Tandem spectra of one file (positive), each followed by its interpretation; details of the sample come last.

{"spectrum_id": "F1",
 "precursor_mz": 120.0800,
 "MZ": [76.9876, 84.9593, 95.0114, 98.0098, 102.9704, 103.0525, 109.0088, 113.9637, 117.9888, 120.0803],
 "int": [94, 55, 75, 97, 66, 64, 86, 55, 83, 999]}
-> Ion formula probably C8H10N+. This scan alone may not settle the call. RT 43 s.

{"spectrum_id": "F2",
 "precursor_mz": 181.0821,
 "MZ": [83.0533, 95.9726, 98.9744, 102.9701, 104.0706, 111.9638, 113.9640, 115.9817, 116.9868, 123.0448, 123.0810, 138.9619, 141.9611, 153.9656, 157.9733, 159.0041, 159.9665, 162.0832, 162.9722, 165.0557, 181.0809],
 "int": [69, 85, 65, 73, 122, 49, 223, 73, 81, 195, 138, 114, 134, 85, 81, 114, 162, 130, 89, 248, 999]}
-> Small ions: 104.0706 C4H10NO2+. RT 112 s.

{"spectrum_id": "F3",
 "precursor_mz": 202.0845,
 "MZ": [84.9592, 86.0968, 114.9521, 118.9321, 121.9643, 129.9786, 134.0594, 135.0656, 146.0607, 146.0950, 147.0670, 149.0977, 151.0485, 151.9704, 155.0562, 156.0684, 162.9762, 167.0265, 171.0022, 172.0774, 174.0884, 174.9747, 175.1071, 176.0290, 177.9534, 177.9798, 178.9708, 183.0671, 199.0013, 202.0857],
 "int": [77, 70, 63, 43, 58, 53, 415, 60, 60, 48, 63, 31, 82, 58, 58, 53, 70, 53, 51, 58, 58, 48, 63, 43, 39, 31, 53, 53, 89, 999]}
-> Candidate ion formulas, none certain: C12H12NO2+ (26% of fragment height). Losses from the precursor: CO to 174.0884. RT 138 s.

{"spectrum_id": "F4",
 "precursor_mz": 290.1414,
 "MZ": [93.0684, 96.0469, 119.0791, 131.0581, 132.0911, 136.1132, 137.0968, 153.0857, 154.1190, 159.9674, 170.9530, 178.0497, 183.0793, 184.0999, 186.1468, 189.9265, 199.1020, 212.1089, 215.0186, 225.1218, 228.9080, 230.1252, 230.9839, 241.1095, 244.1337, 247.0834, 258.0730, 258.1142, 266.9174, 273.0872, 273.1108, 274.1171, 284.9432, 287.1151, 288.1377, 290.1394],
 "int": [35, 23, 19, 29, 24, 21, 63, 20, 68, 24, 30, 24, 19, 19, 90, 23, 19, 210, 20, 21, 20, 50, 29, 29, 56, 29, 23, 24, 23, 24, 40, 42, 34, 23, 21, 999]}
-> Losses from the precursor: CH4O to 258.1142. Small ions: 137.0968 C9H13O+. RT 146 s.

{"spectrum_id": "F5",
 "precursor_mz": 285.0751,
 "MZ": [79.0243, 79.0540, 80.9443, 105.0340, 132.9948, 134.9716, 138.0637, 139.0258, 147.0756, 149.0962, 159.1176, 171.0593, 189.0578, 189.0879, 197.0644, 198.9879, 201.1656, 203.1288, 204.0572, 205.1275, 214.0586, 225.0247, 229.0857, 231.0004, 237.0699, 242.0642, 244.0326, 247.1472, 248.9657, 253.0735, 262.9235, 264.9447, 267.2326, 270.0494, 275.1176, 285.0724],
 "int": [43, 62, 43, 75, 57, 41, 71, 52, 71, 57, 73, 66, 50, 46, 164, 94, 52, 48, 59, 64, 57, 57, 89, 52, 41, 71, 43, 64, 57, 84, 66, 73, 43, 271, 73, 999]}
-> The ion is C16H13O5+. RT 154 s.

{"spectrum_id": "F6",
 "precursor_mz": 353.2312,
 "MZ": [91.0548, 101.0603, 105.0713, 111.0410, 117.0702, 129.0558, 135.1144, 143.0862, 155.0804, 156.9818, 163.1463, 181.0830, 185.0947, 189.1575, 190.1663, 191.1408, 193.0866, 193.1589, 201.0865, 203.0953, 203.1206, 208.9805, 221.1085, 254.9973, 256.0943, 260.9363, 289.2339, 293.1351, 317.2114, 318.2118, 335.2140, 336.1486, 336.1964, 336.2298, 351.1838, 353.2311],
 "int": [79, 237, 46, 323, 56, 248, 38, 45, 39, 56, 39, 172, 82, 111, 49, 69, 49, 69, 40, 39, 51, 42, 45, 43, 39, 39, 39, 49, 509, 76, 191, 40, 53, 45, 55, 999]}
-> The ion is C20H33O5+. RT 155 s.

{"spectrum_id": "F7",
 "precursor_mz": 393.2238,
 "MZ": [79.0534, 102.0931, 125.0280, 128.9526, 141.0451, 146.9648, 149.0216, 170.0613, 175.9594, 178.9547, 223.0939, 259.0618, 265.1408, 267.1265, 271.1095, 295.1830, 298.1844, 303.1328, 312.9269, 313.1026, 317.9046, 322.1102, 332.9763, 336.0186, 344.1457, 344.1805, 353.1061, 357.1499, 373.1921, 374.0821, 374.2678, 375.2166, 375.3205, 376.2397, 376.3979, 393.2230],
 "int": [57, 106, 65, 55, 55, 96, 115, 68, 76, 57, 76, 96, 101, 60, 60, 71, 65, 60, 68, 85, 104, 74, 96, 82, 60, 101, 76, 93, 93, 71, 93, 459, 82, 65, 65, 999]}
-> Ion formula probably C20H34NaO6+. RT 157 s.

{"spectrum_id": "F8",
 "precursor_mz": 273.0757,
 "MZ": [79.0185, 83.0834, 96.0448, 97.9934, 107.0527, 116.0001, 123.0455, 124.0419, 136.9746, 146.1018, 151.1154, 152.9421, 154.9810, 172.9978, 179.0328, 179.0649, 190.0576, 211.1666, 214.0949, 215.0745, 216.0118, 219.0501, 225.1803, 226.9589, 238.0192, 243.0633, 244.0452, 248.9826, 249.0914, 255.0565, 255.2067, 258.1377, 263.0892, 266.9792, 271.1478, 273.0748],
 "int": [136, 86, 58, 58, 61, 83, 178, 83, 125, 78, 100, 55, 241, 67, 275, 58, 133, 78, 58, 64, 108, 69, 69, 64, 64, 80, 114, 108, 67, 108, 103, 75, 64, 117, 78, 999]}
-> Ion formula probably C15H13O5+. RT 160 s.

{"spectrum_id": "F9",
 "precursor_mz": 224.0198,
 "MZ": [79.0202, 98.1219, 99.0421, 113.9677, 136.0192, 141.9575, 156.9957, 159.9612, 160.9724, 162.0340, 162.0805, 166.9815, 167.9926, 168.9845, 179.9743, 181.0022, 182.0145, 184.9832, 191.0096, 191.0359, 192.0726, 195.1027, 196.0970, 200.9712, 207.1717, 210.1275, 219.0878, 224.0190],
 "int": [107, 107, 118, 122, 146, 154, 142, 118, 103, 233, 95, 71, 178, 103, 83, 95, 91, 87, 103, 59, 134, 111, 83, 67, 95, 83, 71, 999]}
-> Ion formula probably C10H10NOS2+. This spectrum alone may not be enough to confirm it. Much of the strong signal is not assigned to this ion. RT 187 s.

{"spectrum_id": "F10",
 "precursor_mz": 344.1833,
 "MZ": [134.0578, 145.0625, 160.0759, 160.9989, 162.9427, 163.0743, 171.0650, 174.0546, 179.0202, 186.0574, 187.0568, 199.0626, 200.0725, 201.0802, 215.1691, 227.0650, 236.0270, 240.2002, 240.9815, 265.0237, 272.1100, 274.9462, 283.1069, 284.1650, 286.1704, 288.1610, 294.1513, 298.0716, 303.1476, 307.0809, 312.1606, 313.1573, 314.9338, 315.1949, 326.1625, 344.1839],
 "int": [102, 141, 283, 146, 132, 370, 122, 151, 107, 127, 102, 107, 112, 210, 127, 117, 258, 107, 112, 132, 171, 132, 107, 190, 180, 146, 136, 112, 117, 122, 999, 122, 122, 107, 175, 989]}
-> The ion is C20H26NO4+. This scan alone may not settle the call. RT 195 s.

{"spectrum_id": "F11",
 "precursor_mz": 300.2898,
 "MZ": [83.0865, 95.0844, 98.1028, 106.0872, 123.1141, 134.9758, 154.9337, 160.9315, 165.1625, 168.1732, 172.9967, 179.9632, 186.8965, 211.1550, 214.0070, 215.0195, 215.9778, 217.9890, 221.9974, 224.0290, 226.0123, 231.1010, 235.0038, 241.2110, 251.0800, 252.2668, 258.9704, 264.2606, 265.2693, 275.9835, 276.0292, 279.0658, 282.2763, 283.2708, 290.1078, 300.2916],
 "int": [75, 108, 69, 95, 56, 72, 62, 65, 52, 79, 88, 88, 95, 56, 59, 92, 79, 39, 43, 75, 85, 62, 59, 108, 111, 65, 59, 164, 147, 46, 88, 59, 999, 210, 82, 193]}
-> C18H38NO2+; most likely C18H37NO2 as [M+H]+. No structure assigned. RT 233 s.
Peaks:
  95.0844: C7H11+
  168.1732: C11H22N+
  252.2668: C17H34N+ (loss of CH4O2)
  282.2763: C18H36NO+ (loss of H2O)
  300.2916: precursor

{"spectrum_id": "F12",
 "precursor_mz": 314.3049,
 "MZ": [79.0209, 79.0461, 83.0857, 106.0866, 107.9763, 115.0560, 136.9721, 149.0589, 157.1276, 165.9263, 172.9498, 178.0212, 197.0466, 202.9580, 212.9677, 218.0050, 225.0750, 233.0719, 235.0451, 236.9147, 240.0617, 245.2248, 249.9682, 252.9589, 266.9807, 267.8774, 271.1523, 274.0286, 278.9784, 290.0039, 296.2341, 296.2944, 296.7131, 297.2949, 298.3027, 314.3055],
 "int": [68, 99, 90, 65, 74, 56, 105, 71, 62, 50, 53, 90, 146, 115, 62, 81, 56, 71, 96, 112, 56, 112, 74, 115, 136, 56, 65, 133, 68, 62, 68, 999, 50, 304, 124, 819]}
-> The ion is C19H40NO2+. RT 251 s.

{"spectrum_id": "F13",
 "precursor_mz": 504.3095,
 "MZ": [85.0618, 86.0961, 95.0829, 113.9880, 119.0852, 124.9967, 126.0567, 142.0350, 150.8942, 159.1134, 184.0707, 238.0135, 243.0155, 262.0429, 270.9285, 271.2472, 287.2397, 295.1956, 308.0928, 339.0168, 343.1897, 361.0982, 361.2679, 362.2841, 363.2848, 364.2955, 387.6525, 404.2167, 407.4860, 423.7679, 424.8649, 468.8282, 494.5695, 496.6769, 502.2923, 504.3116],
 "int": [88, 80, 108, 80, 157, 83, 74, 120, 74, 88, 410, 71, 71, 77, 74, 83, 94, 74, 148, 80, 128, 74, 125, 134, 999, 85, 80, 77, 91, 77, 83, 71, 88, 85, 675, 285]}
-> Ion formula probably C25H47NO7P+. This scan alone may not settle the call. RT 259 s.

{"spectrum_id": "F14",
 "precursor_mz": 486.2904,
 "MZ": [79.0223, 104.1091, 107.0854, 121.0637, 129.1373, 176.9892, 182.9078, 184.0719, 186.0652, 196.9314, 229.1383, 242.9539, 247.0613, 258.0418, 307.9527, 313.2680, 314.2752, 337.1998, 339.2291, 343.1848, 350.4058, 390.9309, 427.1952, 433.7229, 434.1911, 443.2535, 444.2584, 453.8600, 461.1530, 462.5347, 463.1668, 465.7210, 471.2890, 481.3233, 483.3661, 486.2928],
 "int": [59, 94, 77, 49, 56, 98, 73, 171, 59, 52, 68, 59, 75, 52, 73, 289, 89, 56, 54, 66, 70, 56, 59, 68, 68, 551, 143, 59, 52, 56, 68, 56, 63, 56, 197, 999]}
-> Small ions: 129.1373 C7H17N2+, 107.0854 C8H11+. RT 293 s.

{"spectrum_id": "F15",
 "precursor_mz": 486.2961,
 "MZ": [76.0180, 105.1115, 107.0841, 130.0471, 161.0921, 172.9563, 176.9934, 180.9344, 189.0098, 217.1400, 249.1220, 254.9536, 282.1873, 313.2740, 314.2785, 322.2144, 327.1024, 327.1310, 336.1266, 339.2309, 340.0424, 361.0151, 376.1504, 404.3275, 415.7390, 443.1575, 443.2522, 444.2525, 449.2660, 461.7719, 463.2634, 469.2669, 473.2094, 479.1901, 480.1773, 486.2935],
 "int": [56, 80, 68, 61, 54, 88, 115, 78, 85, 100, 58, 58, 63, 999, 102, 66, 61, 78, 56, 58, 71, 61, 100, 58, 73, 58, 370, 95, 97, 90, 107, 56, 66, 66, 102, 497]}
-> Ion formula probably C23H46NNaO6P+. This ion alone may not settle the call. RT 295 s.
Peaks:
  107.0841: C8H11+
  130.0471: C3H9NNaO3+
  161.0921: C9H14NaO+
  249.1220: C9H23NaO4P+
  313.2740: C19H37O3+
  327.1310: C14H25NaO5P+
  443.2522: C21H41NaO6P+ (loss of C2H5N)
  469.2669: C23H43NaO6P+ (loss of NH3)
  486.2935: precursor

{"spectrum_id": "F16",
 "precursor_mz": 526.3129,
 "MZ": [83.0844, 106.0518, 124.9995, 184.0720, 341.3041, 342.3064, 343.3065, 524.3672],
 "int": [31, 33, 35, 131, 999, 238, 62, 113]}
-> Tentatively the lipid LPS 18:0 (C24H48NO9P, [M+H]+). RT 311 s.
Peaks:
  184.0720: C5H15NO4P+
  341.3041: C21H41O3+

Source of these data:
Source: Mus musculus
Instrument: maXis
Health: autism spectrum disorder model
Data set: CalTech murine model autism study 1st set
